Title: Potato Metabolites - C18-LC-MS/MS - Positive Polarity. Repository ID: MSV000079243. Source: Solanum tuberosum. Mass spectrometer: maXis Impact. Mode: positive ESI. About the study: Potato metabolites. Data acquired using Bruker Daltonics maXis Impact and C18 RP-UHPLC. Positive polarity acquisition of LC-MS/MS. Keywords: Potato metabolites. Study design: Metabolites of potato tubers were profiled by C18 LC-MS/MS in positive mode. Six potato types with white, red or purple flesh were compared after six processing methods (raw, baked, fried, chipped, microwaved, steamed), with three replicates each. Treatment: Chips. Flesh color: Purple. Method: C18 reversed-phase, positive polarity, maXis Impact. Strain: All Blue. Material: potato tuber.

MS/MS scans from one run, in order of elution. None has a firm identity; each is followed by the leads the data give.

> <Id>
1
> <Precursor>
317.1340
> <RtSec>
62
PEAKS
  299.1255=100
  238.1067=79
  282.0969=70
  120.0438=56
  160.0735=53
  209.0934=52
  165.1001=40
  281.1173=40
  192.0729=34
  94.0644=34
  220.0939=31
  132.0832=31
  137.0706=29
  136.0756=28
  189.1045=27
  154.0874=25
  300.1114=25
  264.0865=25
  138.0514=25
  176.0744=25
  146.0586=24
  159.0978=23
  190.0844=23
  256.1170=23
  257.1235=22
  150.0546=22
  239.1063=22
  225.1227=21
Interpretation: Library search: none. Tentative formulas, best first: C13H21N2O7+ 0.84. If right, neutral C13H20N2O7, [M+H]+. Assuming C13H21N2O7+: fragments: 299.1255 C13H19N2O6+, 282.0969 C13H16NO6+, 264.0865 C13H14NO5+, 256.1170 C12H18NO5+, 238.1067 C12H16NO4+, 225.1227 C11H17N2O3+, 209.0934 C10H13N2O3+, 150.0546 C8H8NO2+, 137.0706 C7H9N2O+, 136.0756 C8H10NO+, 120.0438 C7H6NO+, 94.0644 C6H8N+. Losses from the precursor: H2O + NH3 to 282.0969, C6H12O6 to 137.0706.

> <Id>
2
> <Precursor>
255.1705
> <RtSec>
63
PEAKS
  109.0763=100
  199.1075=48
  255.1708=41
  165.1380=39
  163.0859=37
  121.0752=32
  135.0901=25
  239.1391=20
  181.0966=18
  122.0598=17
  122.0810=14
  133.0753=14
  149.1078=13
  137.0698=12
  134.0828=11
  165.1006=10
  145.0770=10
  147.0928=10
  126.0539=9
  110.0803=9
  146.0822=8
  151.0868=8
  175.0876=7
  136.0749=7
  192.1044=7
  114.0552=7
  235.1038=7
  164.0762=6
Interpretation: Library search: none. Tentative formulas, best first: C13H23N2O3+ 0.51. If right, neutral C13H22N2O3, [M+H]+. Assuming C13H23N2O3+: peaks explained: 239.1391 C12H19N2O3+, 199.1075 C9H15N2O3+, 181.0966 C9H13N2O2+, 175.0876 C10H11N2O+, 165.1380 C10H17N2+, 151.0868 C8H11N2O+, 149.1078 C9H13N2+, 146.0822 C6H12NO3+, 137.0698 C7H9N2O+, 136.0749 C8H10NO+, 133.0753 C8H9N2+, 126.0539 C6H8NO2+, 122.0598 C7H8NO+, 121.0752 C7H9N2+, 114.0552 C5H8NO2+, 109.0763 C6H9N2+. Losses from the precursor: C4H8 to 199.1075.

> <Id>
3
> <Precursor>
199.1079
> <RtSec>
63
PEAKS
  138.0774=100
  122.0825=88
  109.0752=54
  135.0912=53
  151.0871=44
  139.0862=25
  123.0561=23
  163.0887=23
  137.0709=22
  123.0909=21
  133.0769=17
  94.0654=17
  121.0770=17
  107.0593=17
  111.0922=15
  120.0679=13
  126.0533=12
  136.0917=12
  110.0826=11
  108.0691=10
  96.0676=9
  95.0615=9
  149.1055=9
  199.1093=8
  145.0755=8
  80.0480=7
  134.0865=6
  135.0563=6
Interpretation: Likely formula C9H14N2O3 ([M+H]+, ion C9H15N2O3+).
Annotated peaks: 94.0654 = C6H8N+; 95.0615 = C5H7N2+; 107.0593 = C6H7N2+ loss of C3H8O3; 108.0691 = C6H8N2+•; 109.0752 = C6H9N2+ loss of C3H6O3; 111.0922 = C6H11N2+ loss of C3H4O3; 120.0679 = C7H8N2+•; 121.0770 = C7H9N2+ loss of C2H6O3; 122.0825 = C7H10N2+•; 123.0561 = C6H7N2O+ loss of C3H8O2; 123.0909 = C7H11N2+ loss of C2H4O3; 133.0769 = C8H9N2+ loss of CH6O3; 135.0563 = C7H7N2O+ loss of C2H8O2; 135.0912 = C8H11N2+ loss of CH2O2 + H2O; 137.0709 = C7H9N2O+ loss of C2H6O2; 139.0862 = C7H11N2O+ loss of C2H4O2; 145.0755 = C9H9N2+ loss of 3 H2O; 151.0871 = C8H11N2O+ loss of CH4O2; 199.1093 = C9H15N2O3+ (precursor)

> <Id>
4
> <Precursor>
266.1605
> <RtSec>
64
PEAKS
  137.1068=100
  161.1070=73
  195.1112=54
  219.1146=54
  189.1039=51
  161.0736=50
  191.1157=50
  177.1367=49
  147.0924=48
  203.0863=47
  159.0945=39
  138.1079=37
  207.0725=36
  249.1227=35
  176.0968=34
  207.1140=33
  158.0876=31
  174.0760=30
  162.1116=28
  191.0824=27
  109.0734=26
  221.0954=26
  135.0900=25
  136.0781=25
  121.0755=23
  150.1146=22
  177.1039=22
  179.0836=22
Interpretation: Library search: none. No confident formula. Small ions: 161.1070 C10H13N2+, 137.1068 C8H13N2+, 121.0755 C7H9N2+.

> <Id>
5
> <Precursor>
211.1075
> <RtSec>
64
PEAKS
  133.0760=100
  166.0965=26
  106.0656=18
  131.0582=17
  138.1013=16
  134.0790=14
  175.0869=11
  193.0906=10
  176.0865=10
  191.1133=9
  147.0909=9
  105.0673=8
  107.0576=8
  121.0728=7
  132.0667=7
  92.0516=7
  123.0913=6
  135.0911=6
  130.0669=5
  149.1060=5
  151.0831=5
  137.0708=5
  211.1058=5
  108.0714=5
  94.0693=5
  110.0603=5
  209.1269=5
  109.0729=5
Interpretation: Likely formula C10H14N2O3 ([M+H]+, ion C10H15N2O3+). A better scan would help confirm this.
Annotated peaks: 106.0656 = C7H8N+; 110.0603 = C6H8NO+; 123.0913 = C7H11N2+ loss of C3H4O3; 132.0667 = C5H10NO3+ loss of C5H5N; 133.0760 = C8H9N2+ loss of C2H6O3; 135.0911 = C8H11N2+ loss of C2H4O3; 137.0708 = C7H9N2O+ loss of C3H6O2; 147.0909 = C9H11N2+ loss of CH2O2 + H2O; 149.1060 = C9H13N2+ loss of CH2O3; 175.0869 = C10H11N2O+ loss of 2 H2O; 211.1058 = C10H15N2O3+ (precursor)

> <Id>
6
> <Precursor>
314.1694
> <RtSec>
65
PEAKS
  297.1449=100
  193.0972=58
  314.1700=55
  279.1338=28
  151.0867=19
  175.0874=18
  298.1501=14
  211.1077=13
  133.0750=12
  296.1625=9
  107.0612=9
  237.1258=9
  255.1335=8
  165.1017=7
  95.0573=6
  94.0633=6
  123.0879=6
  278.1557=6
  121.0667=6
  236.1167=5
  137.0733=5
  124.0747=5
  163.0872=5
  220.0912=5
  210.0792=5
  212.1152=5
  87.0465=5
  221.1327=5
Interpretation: Likely formula C14H20N2O5 ([M+NH4]+, ion C14H24N3O5+).
Annotated peaks: 107.0612 = C6H7N2+; 124.0747 = C7H10NO+; 133.0750 = C8H9N2+; 151.0867 = C8H11N2O+; 163.0872 = C9H11N2O+; 165.1017 = C9H13N2O+; 193.0972 = C10H13N2O2+; 211.1077 = C10H15N2O3+; 220.0912 = C7H14N3O5+ loss of C7H10; 255.1335 = C12H19N2O4+ loss of C2H5NO; 279.1338 = C14H19N2O4+ loss of H2O + NH3; 296.1625 = C14H22N3O4+ loss of H2O; 297.1449 = C14H21N2O5+ loss of NH3; 314.1700 = C14H24N3O5+ (precursor)

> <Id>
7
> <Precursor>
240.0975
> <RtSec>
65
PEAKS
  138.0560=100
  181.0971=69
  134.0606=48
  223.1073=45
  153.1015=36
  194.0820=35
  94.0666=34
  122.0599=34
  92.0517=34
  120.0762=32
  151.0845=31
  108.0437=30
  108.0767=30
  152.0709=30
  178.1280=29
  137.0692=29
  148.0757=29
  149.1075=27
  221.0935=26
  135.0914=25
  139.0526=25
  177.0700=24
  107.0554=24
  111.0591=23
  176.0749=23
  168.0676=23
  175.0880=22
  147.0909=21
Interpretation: Tentative composition C10H14N3O4+.
Annotated peaks: 108.0437 = C6H6NO+; 120.0762 = C3H10N3O2+; 122.0599 = C7H8NO+; 134.0606 = C8H8NO+; 135.0914 = C8H11N2+; 138.0560 = C7H8NO2+; 147.0909 = C9H11N2+ loss of CH3NO4; 148.0757 = C9H10NO+ loss of CH4N2O3; 149.1075 = C9H13N2+ loss of CHNO4; 152.0709 = C8H10NO2+ loss of C2H4N2O2; 153.1015 = C8H13N2O+ loss of C2HNO3; 181.0971 = C9H13N2O2+ loss of CHNO2
Ranked candidates for C10H13N3O4 [M+H]+: NC(Cn1c2c(c(=O)[nH]c1=O)CCC2)C(=O)O (0.10); none of these (0.90)

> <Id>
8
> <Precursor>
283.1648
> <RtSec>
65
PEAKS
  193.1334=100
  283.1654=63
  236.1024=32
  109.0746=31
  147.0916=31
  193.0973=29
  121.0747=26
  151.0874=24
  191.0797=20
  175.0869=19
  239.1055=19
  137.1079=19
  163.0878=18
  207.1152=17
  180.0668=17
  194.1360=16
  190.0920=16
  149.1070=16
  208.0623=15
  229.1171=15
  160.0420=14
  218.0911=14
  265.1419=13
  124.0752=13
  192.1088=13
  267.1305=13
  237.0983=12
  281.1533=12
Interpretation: Tentative composition C14H23N2O4+.
Annotated peaks: 121.0747 = C7H9N2+; 124.0752 = C7H10NO+; 137.1079 = C8H13N2+; 147.0916 = C9H11N2+; 149.1070 = C9H13N2+; 151.0874 = C8H11N2O+; 180.0668 = C9H10NO3+; 193.0973 = C10H13N2O2+ loss of C4H10O2; 193.1334 = C11H17N2O+ loss of C3H6O3; 229.1171 = C10H17N2O4+ loss of C4H6; 236.1024 = C13H16O4+•; 237.0983 = C12H15NO4+•; 283.1654 = C14H23N2O4+ (precursor)

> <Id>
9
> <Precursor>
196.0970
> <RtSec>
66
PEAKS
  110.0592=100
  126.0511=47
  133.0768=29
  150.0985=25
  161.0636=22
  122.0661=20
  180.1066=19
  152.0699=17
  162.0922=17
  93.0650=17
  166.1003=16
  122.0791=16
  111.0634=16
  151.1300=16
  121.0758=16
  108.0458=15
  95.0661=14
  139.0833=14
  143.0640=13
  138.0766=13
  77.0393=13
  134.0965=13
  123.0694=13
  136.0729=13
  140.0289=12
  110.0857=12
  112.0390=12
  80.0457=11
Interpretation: Likely formula C10H13NO3 ([M+H]+, ion C10H14NO3+). Some main peaks are unassigned, so the spectrum may be mixed.

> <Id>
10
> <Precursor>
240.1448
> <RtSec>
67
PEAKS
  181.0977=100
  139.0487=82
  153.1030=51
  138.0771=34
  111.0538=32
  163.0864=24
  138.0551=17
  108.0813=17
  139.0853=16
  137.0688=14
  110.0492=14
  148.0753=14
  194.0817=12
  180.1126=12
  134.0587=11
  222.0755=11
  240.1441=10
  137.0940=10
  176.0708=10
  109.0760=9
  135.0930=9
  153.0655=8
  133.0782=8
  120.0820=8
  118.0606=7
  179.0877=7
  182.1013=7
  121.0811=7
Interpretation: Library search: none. No confident formula. Small ions: 153.1030 C8H13N2O+, 109.0760 C6H9N2+.

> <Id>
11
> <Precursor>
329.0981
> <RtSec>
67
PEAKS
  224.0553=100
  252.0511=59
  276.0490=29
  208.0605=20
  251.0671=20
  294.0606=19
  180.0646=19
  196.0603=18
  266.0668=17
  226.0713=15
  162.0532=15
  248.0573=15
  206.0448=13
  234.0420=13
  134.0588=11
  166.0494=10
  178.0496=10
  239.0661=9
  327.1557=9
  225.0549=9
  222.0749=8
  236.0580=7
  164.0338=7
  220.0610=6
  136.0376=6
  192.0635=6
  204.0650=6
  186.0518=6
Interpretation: Likely formula C13H16N2O8 ([M+H]+, ion C13H17N2O8+).
Annotated peaks: 134.0588 = C8H8NO+; 164.0338 = C8H6NO3+; 166.0494 = C8H8NO3+; 178.0496 = C9H8NO3+; 180.0646 = C9H10NO3+; 196.0603 = C9H10NO4+; 204.0650 = C11H10NO3+; 206.0448 = C10H8NO4+; 208.0605 = C10H10NO4+; 220.0610 = C11H10NO4+; 222.0749 = C11H12NO4+; 224.0553 = C10H10NO5+; 226.0713 = C10H12NO5+; 239.0661 = C10H11N2O5+ loss of C3H6O3; 251.0671 = C11H11N2O5+ loss of C2H6O3; 252.0511 = C11H10NO6+ loss of C2H7NO2; 266.0668 = C12H12NO6+ loss of CH5NO2; 276.0490 = C13H10NO6+ loss of 2 H2O + NH3; 294.0606 = C13H12NO7+ loss of H2O + NH3

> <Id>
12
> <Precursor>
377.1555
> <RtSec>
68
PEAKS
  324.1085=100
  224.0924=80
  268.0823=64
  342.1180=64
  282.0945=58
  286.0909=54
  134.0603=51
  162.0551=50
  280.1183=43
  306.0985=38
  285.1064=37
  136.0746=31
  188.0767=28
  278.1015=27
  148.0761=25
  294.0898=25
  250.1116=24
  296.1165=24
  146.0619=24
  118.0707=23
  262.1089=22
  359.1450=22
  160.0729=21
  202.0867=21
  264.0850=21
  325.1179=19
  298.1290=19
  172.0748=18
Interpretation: Likely formula C15H24N2O9 ([M+H]+, ion C15H25N2O9+).
Annotated peaks: 134.0603 = C8H8NO+; 136.0746 = C8H10NO+; 148.0761 = C9H10NO+; 162.0551 = C9H8NO2+; 172.0748 = C11H10NO+; 202.0867 = C12H12NO2+; 224.0924 = C11H14NO4+; 262.1089 = C14H16NO4+; 264.0850 = C13H14NO5+; 268.0823 = C12H14NO6+; 278.1015 = C14H16NO5+ loss of CH9NO4; 280.1183 = C14H18NO5+ loss of CH7NO4; 285.1064 = C12H17N2O6+ loss of C3H8O3; 286.0909 = C12H16NO7+ loss of C3H9NO2; 298.1290 = C14H20NO6+ loss of CH5NO3; 306.0985 = C15H16NO6+ loss of H9NO3; 324.1085 = C15H18NO7+ loss of 2 H2O + NH3; 325.1179 = C15H19NO7+•; 342.1180 = C15H20NO8+ loss of H2O + NH3; 359.1450 = C15H23N2O8+ loss of H2O

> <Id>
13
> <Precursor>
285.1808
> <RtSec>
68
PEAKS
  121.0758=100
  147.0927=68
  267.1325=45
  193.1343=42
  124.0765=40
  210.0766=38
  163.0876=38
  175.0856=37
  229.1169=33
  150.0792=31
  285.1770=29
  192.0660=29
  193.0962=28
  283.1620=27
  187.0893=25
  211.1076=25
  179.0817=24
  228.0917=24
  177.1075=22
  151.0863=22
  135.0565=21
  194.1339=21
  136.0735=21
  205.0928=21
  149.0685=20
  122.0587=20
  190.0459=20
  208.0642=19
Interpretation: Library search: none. No confident formula. Losses from the precursor: C4H8 to 229.1169. Small ions: 124.0765 C7H10NO+, 121.0758 C7H9N2+.

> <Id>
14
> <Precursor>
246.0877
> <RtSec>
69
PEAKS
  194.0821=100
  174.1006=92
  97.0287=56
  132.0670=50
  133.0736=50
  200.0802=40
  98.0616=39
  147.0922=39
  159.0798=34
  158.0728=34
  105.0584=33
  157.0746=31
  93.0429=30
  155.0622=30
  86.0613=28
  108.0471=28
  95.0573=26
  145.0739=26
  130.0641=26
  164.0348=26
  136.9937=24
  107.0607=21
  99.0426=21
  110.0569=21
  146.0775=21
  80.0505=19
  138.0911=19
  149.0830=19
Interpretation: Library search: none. No confident formula. Small ions: 80.0505 C5H6N+.

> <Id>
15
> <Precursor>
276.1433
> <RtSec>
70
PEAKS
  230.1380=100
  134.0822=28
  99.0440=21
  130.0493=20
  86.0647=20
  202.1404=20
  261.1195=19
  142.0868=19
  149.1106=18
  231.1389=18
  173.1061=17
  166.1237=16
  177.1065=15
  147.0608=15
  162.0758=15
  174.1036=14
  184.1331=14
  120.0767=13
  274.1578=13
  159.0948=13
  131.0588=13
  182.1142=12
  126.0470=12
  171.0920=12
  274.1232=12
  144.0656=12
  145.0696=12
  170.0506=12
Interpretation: Tentative composition C12H22NO6+.

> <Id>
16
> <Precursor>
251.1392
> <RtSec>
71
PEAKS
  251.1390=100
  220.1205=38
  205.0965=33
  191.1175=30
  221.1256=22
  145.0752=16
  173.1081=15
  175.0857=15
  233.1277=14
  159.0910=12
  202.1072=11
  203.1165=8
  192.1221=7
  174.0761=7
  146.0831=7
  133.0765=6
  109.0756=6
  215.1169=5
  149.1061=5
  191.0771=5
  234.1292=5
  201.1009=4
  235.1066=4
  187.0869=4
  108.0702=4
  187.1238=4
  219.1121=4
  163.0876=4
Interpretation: Likely formula C13H18N2O3 ([M+H]+, ion C13H19N2O3+).
Annotated peaks: 109.0756 = C6H9N2+; 133.0765 = C8H9N2+; 145.0752 = C9H9N2+; 146.0831 = C9H10N2+•; 149.1061 = C9H13N2+; 159.0910 = C10H11N2+ loss of C3H8O3; 163.0876 = C9H11N2O+ loss of C4H8O2; 173.1081 = C11H13N2+ loss of C2H6O3; 175.0857 = C10H11N2O+ loss of C3H8O2; 187.0869 = C11H11N2O+ loss of C2H8O2; 187.1238 = C12H15N2+ loss of CH2O2 + H2O; 191.1175 = C11H15N2O+ loss of C2H4O2; 201.1009 = C12H13N2O+ loss of CH6O2; 203.1165 = C12H15N2O+ loss of CH4O2; 205.0965 = C11H13N2O2+ loss of C2H6O; 215.1169 = C13H15N2O+ loss of 2 H2O; 219.1121 = C12H15N2O2+ loss of CH4O; 220.1205 = C12H16N2O2+•; 233.1277 = C13H17N2O2+ loss of H2O; 235.1066 = C12H15N2O3+ loss of CH4; 251.1390 = C13H19N2O3+ (precursor)

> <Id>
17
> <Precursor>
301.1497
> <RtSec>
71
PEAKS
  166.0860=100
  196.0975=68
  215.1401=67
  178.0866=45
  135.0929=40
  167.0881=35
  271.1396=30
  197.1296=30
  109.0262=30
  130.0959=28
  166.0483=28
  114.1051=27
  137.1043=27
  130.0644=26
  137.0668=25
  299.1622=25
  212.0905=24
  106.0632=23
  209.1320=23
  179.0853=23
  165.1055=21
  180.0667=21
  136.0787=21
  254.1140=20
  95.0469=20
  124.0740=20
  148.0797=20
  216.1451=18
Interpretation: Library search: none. No confident formula. Losses from the precursor: CH2O to 271.1396.

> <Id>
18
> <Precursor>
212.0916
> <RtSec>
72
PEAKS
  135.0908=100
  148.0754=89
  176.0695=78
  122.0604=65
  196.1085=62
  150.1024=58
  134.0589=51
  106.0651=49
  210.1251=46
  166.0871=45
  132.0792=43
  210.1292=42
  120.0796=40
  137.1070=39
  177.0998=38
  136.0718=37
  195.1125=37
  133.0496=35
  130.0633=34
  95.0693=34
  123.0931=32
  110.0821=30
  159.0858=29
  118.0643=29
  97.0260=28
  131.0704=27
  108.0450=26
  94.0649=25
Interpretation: Likely formula C10H13NO4 ([M+H]+, ion C10H14NO4+). Some main peaks are unassigned, so the spectrum may be mixed.

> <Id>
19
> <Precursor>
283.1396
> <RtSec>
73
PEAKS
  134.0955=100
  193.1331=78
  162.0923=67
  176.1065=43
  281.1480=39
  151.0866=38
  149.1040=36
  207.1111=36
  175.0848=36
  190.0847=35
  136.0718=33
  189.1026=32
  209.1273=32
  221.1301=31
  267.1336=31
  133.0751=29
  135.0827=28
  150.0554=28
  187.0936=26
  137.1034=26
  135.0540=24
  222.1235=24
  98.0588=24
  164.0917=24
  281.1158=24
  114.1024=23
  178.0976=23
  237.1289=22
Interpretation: Tentative composition C12H19N4O4+. A better scan would help confirm this.
Annotated peaks: 114.1024 = C5H12N3+; 133.0751 = C8H9N2+; 134.0955 = C9H12N+; 135.0540 = C7H7N2O+; 136.0718 = C3H10N3O3+; 149.1040 = C4H13N4O2+; 150.0554 = C8H8NO2+; 151.0866 = C8H11N2O+; 162.0923 = C10H12NO+; 164.0917 = C6H14NO4+; 176.1065 = C11H14NO+; 178.0976 = C9H12N3O+; 189.1026 = C11H13N2O+ loss of CH6N2O3; 193.1331 = C11H17N2O+ loss of CH2N2O3; 207.1111 = C11H15N2O2+ loss of CH4N2O2; 209.1273 = C11H17N2O2+ loss of CH2N2O2; 222.1235 = C11H16N3O2+ loss of CH3NO2
